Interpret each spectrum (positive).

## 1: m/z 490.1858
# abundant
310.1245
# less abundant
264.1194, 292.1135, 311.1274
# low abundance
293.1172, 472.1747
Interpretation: Tentative formulas, best first: C20H32N3O9S+ (score 0.14, explains 91%). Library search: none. Elutes at 33 s.

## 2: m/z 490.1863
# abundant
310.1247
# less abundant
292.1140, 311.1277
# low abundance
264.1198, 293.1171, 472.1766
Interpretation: Tentative formulas, best first: C20H32N3O9S+ (score 0.11, explains 90%). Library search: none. Elutes at 44 s.

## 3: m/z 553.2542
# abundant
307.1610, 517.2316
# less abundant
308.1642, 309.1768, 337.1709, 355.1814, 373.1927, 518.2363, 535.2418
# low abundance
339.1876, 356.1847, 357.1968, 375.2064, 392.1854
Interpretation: Mass differences fit H2O to 535.2418, 2 H2O to 517.2316. Tentative formulas, best first: C25H37N4O10+ (score 0.19, explains 100%). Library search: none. Elutes at 72 s.

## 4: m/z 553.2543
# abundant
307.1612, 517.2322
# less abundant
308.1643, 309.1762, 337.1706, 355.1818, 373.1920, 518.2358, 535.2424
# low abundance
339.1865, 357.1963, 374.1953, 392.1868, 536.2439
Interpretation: Mass differences fit H2O to 535.2424, 2 H2O to 517.2322. Formula: undetermined. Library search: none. Elutes at 73 s.

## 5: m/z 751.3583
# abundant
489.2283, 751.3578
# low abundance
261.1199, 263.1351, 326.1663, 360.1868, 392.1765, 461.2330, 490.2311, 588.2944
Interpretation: Tentative formulas, best first: C39H51N4O11+ (score 0.15, explains 100%). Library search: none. Elutes at 163 s.

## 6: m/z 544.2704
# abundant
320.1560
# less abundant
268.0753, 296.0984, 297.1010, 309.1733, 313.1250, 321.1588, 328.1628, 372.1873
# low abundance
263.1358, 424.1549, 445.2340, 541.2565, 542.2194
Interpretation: Formula: undetermined. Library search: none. Elutes at 180 s.

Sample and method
Source: Streptomyces sp. S29 and Aspergillus niger
Instrument: Bruker maXis II
Preparation in this study: Sec-butanol extracts of ISP2 cultures, desferrioxamine-rich fractions, LC-MS on a Bruker maXis II.
Medium: ISP2
Treatment: co-culture with Aspergillus niger
Project: Lupine rhizosphere culture collection - Streptomyces sp. S29 coculture dataset
Keywords: Streptomyces, Actinobacteria, Coculture, siderophores
Accession: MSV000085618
